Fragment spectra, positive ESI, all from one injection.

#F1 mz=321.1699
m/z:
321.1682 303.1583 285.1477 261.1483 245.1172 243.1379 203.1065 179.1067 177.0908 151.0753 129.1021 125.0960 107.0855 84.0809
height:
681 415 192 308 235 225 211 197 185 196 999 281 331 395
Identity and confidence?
Precursor loses H2O to 303.1583, 2 H2O to 285.1477, C2H4O2 to 261.1483. Small ions: 151.0753 C9H11O2+, 129.1021 C6H13N2O+, 125.0960 C8H13O+, 107.0855 C8H11+, 84.0809 C5H10N+. Possible markers: 84.0809 (lysine or pipecolate immonium). Elutes at 7.6 min.

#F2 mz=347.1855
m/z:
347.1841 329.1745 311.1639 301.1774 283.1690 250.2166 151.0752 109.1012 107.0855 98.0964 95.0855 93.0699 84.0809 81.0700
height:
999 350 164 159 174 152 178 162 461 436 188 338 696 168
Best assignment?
Precursor loses H2O to 329.1745, 2 H2O to 311.1639, CH2O2 + H2O to 283.1690. Small ions: 151.0752 C9H11O2+, 109.1012 C8H13+, 107.0855 C8H11+, 98.0964 C6H12N+, 95.0855 C7H11+, 93.0699 C7H9+, 84.0809 C5H10N+, 81.0700 C6H9+. Possible markers: 84.0809 (lysine or pipecolate immonium). Elutes at 7.7 min.

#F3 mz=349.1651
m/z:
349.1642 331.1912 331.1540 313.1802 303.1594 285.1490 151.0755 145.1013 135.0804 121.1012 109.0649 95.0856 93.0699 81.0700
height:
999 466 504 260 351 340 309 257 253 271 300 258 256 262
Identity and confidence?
Ion C19H25O6+, likely [M+H]+ of C19H24O6; structure open. Estimated probability 0.81. Elutes at 6.9 min.
Annotated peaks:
- 81.0700 C6H9+
- 93.0699 C7H9+
- 95.0856 C7H11+
- 109.0649 C7H9O+
- 121.1012 C9H13+
- 135.0804 C9H11O+
- 145.1013 C11H13+
- 151.0755 C9H11O2+
- 285.1490 C18H21O3+
- 303.1594 C18H23O4+
- 331.1540 C19H23O5+
- 349.1642 precursor

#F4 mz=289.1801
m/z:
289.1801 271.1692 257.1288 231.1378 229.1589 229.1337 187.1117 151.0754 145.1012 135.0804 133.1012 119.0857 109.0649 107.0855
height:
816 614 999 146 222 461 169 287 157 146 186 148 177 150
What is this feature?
The ion is C18H25O3+. Estimated probability 0.91. Elutes at 7.8 min.
Annotated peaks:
- 107.0855 C8H11+
- 109.0649 C7H9O+
- 119.0857 C9H11+
- 133.1012 C10H13+
- 135.0804 C9H11O+
- 145.1012 C11H13+
- 151.0754 C9H11O2+
- 187.1117 C13H15O+
- 229.1589 C16H21O+
- 271.1692 C18H23O2+
- 289.1801 precursor

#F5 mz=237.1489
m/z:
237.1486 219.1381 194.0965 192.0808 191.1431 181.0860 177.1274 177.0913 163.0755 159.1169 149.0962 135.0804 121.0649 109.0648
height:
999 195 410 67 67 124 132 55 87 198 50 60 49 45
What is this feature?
The ion is C14H21O3+. Estimated probability 1.00. Elutes at 7.0 min.
Annotated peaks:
- 109.0648 C7H9O+
- 121.0649 C8H9O+
- 135.0804 C9H11O+
- 149.0962 C10H13O+
- 159.1169 C12H15+
- 163.0755 C10H11O2+
- 177.0913 C11H13O2+
- 177.1274 C12H17O+
- 181.0860 C10H13O3+
- 191.1431 C13H19O+
- 219.1381 C14H19O2+
- 237.1486 precursor
Ranked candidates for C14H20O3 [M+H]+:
- CC(=O)C=C(C)C12OOC(C=C1C)CC2(C)C, p=0.07
- CC(=O)C=C(C)C12OC1(C)C1OC1CC2(C)C, p=0.04
- something else, p=0.89

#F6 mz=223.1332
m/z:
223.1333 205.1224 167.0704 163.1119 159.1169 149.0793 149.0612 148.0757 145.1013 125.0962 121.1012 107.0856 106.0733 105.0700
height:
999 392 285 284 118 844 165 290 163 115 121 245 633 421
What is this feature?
Ion C13H19O3+, likely [M+H]+ of C13H18O3; structure open. Estimated probability 0.81. Elutes at 5.9 min.
Annotated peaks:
- 105.0700 C8H9+
- 107.0856 C8H11+
- 121.1012 C9H13+
- 125.0962 C8H13O+
- 145.1013 C11H13+
- 159.1169 C12H15+
- 163.1119 C11H15O+
- 167.0704 C9H11O3+
- 205.1224 C13H17O2+
- 223.1333 precursor

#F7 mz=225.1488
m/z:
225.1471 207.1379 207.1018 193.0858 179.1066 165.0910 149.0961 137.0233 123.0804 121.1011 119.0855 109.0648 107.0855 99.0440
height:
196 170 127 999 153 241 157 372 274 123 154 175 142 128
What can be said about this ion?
Ion C13H21O3+, likely [M+H]+ of C13H20O3; structure open. Estimated probability 0.83. Elutes at 6.4 min.
Annotated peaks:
- 99.0440 C5H7O2+
- 107.0855 C8H11+
- 109.0648 C7H9O+
- 119.0855 C9H11+
- 121.1011 C9H13+
- 123.0804 C8H11O+
- 149.0961 C10H13O+
- 165.0910 C10H13O2+
- 179.1066 C11H15O2+
- 207.1379 C13H19O2+
- 225.1471 precursor

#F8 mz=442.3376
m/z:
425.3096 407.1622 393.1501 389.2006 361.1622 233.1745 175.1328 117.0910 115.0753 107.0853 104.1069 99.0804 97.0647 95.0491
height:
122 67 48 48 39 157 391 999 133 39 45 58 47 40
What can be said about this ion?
Likely PPG (7), CC(O)COC(C)COC(C)COC(C)COC(C)COC(C)COC(C)CO (C21H44O8, [M+NH4]+). Class: Organooxygen compounds. Estimated probability 0.72. Elutes at 7.1 min.
Annotated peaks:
- 95.0491 C6H7O+
- 97.0647 C6H9O+
- 99.0804 C6H11O+
- 115.0753 C6H11O2+
- 117.0910 C6H13O2+
- 175.1328 C9H19O3+
- 233.1745 C12H25O4+
- 425.3096 C21H45O8+
Ranked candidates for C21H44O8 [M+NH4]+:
- PPG (7), CC(O)COC(C)COC(C)COC(C)COC(C)COC(C)COC(C)CO, p=0.72
- CC(O)COCC(C)OCC(C)OCC(C)OCC(C)OCC(C)OCC(C)O, p=0.04
- something else, p=0.24

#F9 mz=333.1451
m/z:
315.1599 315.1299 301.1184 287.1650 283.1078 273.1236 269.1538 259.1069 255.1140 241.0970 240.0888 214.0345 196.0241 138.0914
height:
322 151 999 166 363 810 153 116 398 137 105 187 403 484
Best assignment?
Ion formula probably C17H21N2O5+. This scan alone may not settle the call. Estimated probability 0.81. Elutes at 6.2 min.
Annotated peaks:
- 138.0914 C8H12NO+
- 196.0241 C8H6NO5+
- 240.0888 C14H12N2O2+•
- 241.0970 C14H13N2O2+
- 259.1069 C14H15N2O3+
- 273.1236 C15H17N2O3+
- 283.1078 C16H15N2O3+
- 301.1184 C16H17N2O4+

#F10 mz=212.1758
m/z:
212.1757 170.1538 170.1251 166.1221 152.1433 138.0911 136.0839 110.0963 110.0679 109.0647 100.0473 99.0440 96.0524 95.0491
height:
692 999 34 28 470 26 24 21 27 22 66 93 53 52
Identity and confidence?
Ion formula probably C11H22N3O+. Estimated probability 0.65. Elutes at 5.7 min.
Annotated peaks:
- 95.0491 C6H7O+
- 152.1433 C10H18N+
- 170.1538 C10H20NO+
- 212.1757 precursor

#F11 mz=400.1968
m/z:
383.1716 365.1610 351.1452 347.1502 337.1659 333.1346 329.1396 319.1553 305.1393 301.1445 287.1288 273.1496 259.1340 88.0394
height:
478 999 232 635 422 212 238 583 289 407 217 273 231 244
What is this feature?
The ion is C19H30NO8+. Elutes at 5.8 min.

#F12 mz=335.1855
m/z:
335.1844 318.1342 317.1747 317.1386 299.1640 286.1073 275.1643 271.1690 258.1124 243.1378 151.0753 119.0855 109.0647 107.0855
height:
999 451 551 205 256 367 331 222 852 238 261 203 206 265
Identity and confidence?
The ion is C19H27O5+. Estimated probability 0.99. Elutes at 7.1 min.
Annotated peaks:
- 107.0855 C8H11+
- 109.0647 C7H9O+
- 119.0855 C9H11+
- 151.0753 C9H11O2+
- 243.1378 C16H19O2+
- 271.1690 C18H23O2+
- 275.1643 C17H23O3+
- 299.1640 C19H23O3+
- 317.1747 C19H25O4+
- 335.1844 precursor

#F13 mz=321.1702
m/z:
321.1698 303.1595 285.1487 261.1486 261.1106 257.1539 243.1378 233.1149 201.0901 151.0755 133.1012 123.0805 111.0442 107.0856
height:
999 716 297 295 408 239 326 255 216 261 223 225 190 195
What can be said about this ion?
Ion C18H25O5+, likely [M+H]+ of C18H24O5; structure open. Estimated probability 0.85. Elutes at 6.0 min.
Annotated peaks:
- 107.0856 C8H11+
- 111.0442 C6H7O2+
- 123.0805 C8H11O+
- 133.1012 C10H13+
- 151.0755 C9H11O2+
- 201.0901 C13H13O2+
- 243.1378 C16H19O2+
- 257.1539 C17H21O2+
- 261.1486 C16H21O3+
- 285.1487 C18H21O3+
- 303.1595 C18H23O4+
- 321.1698 precursor

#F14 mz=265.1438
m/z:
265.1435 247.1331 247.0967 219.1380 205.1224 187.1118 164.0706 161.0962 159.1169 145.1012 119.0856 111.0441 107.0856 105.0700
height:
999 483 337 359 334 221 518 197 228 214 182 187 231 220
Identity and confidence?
The ion is C15H21O4+. Estimated probability 1.00. Elutes at 6.0 min.
Annotated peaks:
- 105.0700 C8H9+
- 107.0856 C8H11+
- 111.0441 C6H7O2+
- 119.0856 C9H11+
- 145.1012 C11H13+
- 159.1169 C12H15+
- 161.0962 C11H13O+
- 187.1118 C13H15O+
- 205.1224 C13H17O2+
- 219.1380 C14H19O2+
- 247.1331 C15H19O3+
- 265.1435 precursor
Ranked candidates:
- artemisinin, CC1CCC2C(C)C(=O)OC3OC4(C)CCC1C32OO4 as [M+H-H2O]+, p=0.45
- CC1=C2CC3OC3(C)CCC3OC3(C)CC2OC1=O as [M+H]+, p=0.05
- something else, p=0.50

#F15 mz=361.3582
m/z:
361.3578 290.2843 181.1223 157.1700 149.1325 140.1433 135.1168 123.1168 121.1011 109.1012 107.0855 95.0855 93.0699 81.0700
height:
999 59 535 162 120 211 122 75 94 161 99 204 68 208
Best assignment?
Ion formula probably C24H45N2+. Estimated probability 0.53. Elutes at 7.9 min.
Annotated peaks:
- 81.0700 C6H9+
- 93.0699 C7H9+
- 95.0855 C7H11+
- 107.0855 C8H11+
- 109.1012 C8H13+
- 121.1011 C9H13+
- 123.1168 C9H15+
- 135.1168 C10H15+
- 140.1433 C9H18N+
- 149.1325 C11H17+
- 157.1700 C9H21N2+
- 290.2843 C20H36N+
- 361.3578 precursor

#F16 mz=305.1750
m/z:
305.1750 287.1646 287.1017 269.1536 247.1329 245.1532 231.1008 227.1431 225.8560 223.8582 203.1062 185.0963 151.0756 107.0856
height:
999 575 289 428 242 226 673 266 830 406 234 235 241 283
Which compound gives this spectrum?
The ion is C18H25O4+. Estimated probability 1.00. Elutes at 6.2 min.
Annotated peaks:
- 107.0856 C8H11+
- 151.0756 C9H11O2+
- 185.0963 C13H13O+
- 203.1062 C13H15O2+
- 227.1431 C16H19O+
- 231.1008 C14H15O3+
- 245.1532 C16H21O2+
- 247.1329 C15H19O3+
- 269.1536 C18H21O2+
- 287.1646 C18H23O3+
- 305.1750 precursor

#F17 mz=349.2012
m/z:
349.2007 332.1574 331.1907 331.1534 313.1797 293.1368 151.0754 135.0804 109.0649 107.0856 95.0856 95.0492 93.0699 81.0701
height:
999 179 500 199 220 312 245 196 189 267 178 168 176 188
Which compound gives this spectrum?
Ion C20H29O5+, likely [M+H]+ of C20H28O5; structure open. Estimated probability 0.83. Elutes at 7.8 min.
Annotated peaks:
- 81.0701 C6H9+
- 93.0699 C7H9+
- 95.0492 C6H7O+
- 95.0856 C7H11+
- 107.0856 C8H11+
- 109.0649 C7H9O+
- 135.0804 C9H11O+
- 151.0754 C9H11O2+
- 313.1797 C20H25O3+
- 331.1907 C20H27O4+
- 349.2007 precursor

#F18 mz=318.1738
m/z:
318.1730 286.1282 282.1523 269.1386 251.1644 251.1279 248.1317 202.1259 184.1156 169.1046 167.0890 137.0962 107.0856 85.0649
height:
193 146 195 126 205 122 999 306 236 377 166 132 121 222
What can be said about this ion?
Ion C15H28NO4S+, likely [M+H]+ of C15H27NO4S; structure open. Class: Carboxylic acids and derivatives. Estimated probability 0.80. Elutes at 6.3 min.
Annotated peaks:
- 85.0649 C5H9O+
- 107.0856 C8H11+
- 137.0962 C9H13O+
- 167.0890 C10H15S+
- 169.1046 C10H17S+
- 184.1156 C10H18NS+
- 202.1259 C10H20NOS+
- 248.1317 C11H22NO3S+
- 251.1644 C15H23O3+
- 282.1523 C15H24NO2S+
- 318.1730 precursor

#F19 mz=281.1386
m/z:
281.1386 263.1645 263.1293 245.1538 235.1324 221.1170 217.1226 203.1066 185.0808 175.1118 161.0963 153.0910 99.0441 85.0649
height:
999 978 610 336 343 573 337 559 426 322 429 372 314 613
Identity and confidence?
The ion is C15H21O5+. Estimated probability 1.00. Elutes at 5.9 min.
Annotated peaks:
- 85.0649 C5H9O+
- 99.0441 C5H7O2+
- 153.0910 C9H13O2+
- 161.0963 C11H13O+
- 175.1118 C12H15O+
- 185.0808 C9H13O4+
- 203.1066 C13H15O2+
- 217.1226 C14H17O2+
- 221.1170 C13H17O3+
- 235.1324 C14H19O3+
- 281.1386 precursor

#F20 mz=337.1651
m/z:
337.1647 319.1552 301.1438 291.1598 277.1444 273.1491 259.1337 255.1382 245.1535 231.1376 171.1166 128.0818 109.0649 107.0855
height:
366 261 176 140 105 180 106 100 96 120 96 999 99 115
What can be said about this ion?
Ion C18H25O6+, likely [M+H]+ of C18H24O6; structure open. Elutes at 5.9 min.

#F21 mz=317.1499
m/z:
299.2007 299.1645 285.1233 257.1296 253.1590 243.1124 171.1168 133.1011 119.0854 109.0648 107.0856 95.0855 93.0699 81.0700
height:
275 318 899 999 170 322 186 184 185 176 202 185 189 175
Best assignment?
Ion C17H21N2O4+, likely [M+H]+ of C17H20N2O4; structure open. This scan alone may not settle the call. Estimated probability 0.75. Elutes at 7.1 min.
Annotated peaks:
- 81.0700 C6H9+
- 93.0699 C7H9+
- 95.0855 C7H11+
- 107.0856 C8H11+
- 109.0648 C7H9O+
- 119.0854 C9H11+
- 133.1011 C10H13+
- 171.1168 C13H15+
- 243.1124 C14H15N2O2+
- 285.1233 C16H17N2O3+

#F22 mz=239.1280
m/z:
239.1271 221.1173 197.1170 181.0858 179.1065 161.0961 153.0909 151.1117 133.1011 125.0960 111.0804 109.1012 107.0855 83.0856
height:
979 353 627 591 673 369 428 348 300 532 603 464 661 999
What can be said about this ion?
The ion is C13H19O4+. This scan alone may not settle the call. Estimated probability 0.96. Elutes at 5.7 min.
Annotated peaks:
- 83.0856 C6H11+
- 107.0855 C8H11+
- 109.1012 C8H13+
- 111.0804 C7H11O+
- 125.0960 C8H13O+
- 133.1011 C10H13+
- 151.1117 C10H15O+
- 153.0909 C9H13O2+
- 161.0961 C11H13O+
- 179.1065 C11H15O2+
- 181.0858 C10H13O3+
- 197.1170 C11H17O3+
- 221.1173 C13H17O3+
- 239.1271 precursor

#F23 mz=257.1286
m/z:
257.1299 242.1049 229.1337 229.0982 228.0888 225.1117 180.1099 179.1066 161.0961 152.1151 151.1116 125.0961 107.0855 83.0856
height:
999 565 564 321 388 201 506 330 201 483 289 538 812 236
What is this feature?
Ion formula probably C15H17N2O2+. Estimated probability 0.82. Elutes at 7.4 min.
Annotated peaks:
- 83.0856 C6H11+
- 107.0855 C8H11+
- 125.0961 C8H13O+
- 161.0961 C11H13O+
- 179.1066 C11H15O2+
- 228.0888 C13H12N2O2+•
- 229.1337 C14H17N2O+
- 242.1049 C14H14N2O2+•
- 257.1299 precursor

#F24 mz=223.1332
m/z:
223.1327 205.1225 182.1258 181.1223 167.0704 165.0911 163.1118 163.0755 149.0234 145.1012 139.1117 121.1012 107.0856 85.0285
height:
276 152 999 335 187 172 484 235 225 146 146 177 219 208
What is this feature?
The ion is C13H19O3+. Estimated probability 1.00. Elutes at 7.9 min.
Annotated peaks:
- 85.0285 C4H5O2+
- 107.0856 C8H11+
- 121.1012 C9H13+
- 139.1117 C9H15O+
- 145.1012 C11H13+
- 163.0755 C10H11O2+
- 163.1118 C11H15O+
- 165.0911 C10H13O2+
- 167.0704 C9H11O3+
- 181.1223 C11H17O2+
- 205.1225 C13H17O2+
- 223.1327 precursor

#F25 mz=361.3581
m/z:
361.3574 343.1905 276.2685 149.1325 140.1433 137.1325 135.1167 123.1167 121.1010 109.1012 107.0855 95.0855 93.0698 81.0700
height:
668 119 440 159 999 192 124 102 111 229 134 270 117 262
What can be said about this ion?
Ion C24H45N2+, likely [M+H]+ of C24H44N2; structure open. This scan alone may not settle the call. Estimated probability 0.91. Elutes at 7.7 min.
Annotated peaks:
- 81.0700 C6H9+
- 93.0698 C7H9+
- 95.0855 C7H11+
- 107.0855 C8H11+
- 109.1012 C8H13+
- 121.1010 C9H13+
- 123.1167 C9H15+
- 135.1167 C10H15+
- 137.1325 C10H17+
- 140.1433 C9H18N+
- 149.1325 C11H17+
- 276.2685 C19H34N+
- 361.3574 precursor

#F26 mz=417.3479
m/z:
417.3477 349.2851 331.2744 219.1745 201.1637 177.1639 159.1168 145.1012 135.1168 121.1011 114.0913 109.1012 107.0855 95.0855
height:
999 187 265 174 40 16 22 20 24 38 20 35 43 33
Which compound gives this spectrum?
Ion formula probably C26H45N2O2+. Another ion of the same compound would help confirm this. Estimated probability 0.60. Elutes at 7.8 min.
Annotated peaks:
- 95.0855 C7H11+
- 107.0855 C8H11+
- 109.1012 C8H13+
- 114.0913 C6H12NO+
- 121.1011 C9H13+
- 135.1168 C10H15+
- 145.1012 C11H13+
- 159.1168 C12H15+
- 177.1639 C13H21+
- 201.1637 C15H21+
- 219.1745 C15H23O+
- 331.2744 C21H35N2O+
- 349.2851 C21H37N2O2+
- 417.3477 precursor

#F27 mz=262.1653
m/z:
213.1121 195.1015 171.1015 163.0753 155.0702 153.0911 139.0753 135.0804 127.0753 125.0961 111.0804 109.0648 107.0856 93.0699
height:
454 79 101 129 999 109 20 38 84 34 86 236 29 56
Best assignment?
Ion C12H24NO5+, likely [M+NH4]+ of C12H20O5; structure open. Estimated probability 0.99. Elutes at 6.5 min.
Annotated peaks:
- 93.0699 C7H9+
- 109.0648 C7H9O+
- 111.0804 C7H11O+
- 127.0753 C7H11O2+
- 153.0911 C9H13O2+
- 163.0753 C10H11O2+
- 171.1015 C9H15O3+
- 195.1015 C11H15O3+
- 213.1121 C11H17O4+

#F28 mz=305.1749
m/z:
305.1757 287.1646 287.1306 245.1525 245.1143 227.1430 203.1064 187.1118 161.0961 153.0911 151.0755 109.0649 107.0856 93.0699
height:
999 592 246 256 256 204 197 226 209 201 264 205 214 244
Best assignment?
Precursor loses H2O to 287.1646, C2H4O2 to 245.1525. Small ions: 153.0911 C9H13O2+, 151.0755 C9H11O2+, 109.0649 C7H9O+, 107.0856 C8H11+, 93.0699 C7H9+. Elutes at 6.5 min.

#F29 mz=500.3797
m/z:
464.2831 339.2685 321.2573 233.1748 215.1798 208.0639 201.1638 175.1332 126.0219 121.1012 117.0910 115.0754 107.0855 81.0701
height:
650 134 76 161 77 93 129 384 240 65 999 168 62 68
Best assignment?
[M+NH4]+ of C24H50O9; probably PPG (8), CC(O)COC(C)COC(C)COC(C)COC(C)COC(C)COC(C)COC(C)CO or a near isomer. Class: Organooxygen compounds. Estimated probability 0.81. Elutes at 7.8 min.
Annotated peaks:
- 81.0701 C6H9+
- 107.0855 C8H11+
- 115.0754 C6H11O2+
- 117.0910 C6H13O2+
- 121.1012 C9H13+
- 175.1332 C9H19O3+
- 201.1638 C15H21+
- 215.1798 C16H23+
- 233.1748 C12H25O4+
Ranked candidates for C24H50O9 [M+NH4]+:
- PPG (8), CC(O)COC(C)COC(C)COC(C)COC(C)COC(C)COC(C)COC(C)CO, p=0.21
- something else, p=0.79

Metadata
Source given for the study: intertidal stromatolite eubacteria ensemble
Acquired on: Q Exactive
Study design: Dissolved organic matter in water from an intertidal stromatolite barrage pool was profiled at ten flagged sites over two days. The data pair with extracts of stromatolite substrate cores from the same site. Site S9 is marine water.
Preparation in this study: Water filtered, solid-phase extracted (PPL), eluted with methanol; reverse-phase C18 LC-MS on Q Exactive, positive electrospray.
Sample: setting: marine water; extract: methanol (100%); site: S9; method: C18 reverse phase, positive ESI, Q Exactive; material: pool water (dissolved organic matter)
Title: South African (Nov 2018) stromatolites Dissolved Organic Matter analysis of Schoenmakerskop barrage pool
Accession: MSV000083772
